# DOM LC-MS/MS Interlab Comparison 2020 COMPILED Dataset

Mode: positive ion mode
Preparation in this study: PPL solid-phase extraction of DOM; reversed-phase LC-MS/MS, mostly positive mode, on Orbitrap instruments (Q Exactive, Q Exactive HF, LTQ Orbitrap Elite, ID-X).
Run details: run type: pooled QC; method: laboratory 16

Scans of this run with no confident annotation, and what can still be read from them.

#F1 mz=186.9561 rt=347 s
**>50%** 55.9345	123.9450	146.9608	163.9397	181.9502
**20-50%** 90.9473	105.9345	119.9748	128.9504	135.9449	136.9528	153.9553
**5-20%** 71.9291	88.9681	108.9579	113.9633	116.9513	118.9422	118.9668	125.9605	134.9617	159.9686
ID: Reads as inorganic or metal-containing ion.

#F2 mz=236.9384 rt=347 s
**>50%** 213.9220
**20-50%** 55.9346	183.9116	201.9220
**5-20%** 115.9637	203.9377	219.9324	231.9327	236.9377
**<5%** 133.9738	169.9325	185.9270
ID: Reads as inorganic or metal-containing ion.

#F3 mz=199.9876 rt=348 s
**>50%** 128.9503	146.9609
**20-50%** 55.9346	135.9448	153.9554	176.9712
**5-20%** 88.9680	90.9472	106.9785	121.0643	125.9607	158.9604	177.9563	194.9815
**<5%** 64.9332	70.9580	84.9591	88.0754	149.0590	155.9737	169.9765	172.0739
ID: Reads as inorganic or metal-containing ion.

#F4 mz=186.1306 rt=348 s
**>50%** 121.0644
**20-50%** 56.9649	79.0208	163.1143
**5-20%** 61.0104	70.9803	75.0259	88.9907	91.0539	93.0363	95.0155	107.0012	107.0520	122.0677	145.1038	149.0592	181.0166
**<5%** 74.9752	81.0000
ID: Unknown.

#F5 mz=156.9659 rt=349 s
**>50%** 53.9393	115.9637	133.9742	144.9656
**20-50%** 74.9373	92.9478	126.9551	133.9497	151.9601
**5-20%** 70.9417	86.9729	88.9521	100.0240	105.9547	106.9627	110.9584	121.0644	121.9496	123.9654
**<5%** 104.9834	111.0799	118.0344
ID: Reads as inorganic or metal-containing ion.

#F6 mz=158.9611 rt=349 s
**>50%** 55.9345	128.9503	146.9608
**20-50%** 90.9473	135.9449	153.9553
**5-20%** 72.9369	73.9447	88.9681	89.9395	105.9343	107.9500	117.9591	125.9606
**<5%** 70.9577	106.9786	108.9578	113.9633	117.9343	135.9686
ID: Reads as inorganic or metal-containing ion.

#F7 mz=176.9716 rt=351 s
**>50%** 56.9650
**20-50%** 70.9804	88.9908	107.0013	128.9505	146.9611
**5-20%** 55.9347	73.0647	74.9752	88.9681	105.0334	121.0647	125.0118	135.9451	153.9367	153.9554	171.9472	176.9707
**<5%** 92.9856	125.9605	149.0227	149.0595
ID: Reads as inorganic or metal-containing ion.

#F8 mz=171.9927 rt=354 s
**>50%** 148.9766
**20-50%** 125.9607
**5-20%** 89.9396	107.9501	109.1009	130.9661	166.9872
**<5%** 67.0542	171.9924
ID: Reads as inorganic or metal-containing ion.

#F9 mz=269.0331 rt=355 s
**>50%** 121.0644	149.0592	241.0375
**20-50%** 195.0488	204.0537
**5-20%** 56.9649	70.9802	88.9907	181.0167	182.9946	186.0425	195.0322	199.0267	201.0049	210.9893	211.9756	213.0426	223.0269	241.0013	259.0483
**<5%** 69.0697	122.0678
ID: Likely calcium adduct ion: CaC10H13O6+.

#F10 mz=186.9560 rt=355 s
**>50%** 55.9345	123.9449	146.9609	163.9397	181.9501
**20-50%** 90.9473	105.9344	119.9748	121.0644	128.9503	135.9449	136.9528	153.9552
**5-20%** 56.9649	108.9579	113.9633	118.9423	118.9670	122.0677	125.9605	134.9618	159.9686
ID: Reads as inorganic or metal-containing ion.

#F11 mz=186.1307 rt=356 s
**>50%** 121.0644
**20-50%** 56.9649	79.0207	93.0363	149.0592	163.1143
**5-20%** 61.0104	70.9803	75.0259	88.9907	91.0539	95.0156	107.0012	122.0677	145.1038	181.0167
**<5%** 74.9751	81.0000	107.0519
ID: Unassigned.

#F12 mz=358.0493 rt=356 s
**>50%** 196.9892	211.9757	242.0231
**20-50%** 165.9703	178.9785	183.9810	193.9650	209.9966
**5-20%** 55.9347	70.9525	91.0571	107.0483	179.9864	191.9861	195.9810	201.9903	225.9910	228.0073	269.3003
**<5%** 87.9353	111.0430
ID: Likely iron adduct ion: FeC17H18O5+.

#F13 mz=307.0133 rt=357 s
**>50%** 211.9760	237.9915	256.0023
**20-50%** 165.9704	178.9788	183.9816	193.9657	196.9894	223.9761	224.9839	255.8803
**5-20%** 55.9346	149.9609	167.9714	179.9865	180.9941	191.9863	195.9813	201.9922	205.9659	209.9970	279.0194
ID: Reads as inorganic or metal-containing ion.

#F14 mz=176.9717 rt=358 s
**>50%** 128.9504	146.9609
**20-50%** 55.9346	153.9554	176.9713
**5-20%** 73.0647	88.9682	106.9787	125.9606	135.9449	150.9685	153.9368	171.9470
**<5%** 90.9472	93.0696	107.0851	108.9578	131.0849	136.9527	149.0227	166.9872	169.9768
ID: Reads as inorganic or metal-containing ion.

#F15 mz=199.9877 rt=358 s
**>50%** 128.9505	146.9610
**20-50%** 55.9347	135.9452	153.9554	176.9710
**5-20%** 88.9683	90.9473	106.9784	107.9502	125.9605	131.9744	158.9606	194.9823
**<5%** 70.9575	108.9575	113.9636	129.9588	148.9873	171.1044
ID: Reads as inorganic or metal-containing ion.

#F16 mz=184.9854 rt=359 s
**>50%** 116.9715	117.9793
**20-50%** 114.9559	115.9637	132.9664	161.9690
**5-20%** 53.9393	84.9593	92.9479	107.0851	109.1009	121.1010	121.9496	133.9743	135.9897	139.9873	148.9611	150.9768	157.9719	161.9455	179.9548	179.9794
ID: Reads as inorganic or metal-containing ion.

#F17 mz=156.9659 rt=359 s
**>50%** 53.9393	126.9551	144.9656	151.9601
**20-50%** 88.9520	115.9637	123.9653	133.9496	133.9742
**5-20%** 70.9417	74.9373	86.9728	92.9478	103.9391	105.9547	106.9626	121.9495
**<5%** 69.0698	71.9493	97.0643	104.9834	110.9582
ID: Reads as inorganic or metal-containing ion.

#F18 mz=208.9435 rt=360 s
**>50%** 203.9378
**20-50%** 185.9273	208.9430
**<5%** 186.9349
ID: Reads as inorganic or metal-containing ion.

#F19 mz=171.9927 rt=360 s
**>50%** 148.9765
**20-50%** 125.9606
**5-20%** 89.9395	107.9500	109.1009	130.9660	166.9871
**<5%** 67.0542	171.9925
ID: Reads as inorganic or metal-containing ion.

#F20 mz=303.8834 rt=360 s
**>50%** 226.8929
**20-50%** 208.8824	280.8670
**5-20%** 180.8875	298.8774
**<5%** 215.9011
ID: Reads as inorganic or metal-containing ion.

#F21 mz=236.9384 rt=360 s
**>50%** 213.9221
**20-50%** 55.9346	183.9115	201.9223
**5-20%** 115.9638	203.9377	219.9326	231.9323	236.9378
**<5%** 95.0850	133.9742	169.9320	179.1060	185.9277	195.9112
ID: Reads as inorganic or metal-containing ion.

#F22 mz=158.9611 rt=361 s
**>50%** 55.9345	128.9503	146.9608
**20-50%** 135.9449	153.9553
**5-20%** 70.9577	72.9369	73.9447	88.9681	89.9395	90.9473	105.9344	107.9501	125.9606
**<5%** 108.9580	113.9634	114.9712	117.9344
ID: Reads as inorganic or metal-containing ion.
